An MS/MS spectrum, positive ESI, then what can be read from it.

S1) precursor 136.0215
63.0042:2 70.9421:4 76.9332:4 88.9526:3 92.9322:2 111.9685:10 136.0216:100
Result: Reads as inorganic or metal-containing ion. This scan alone may not settle the call. Observed at 14.6 min.

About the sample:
Instrument: Q Exactive
Run type: blank
Method: C18 positive mode Q Exactive
Data set: ONR Primary - Human-Plasma
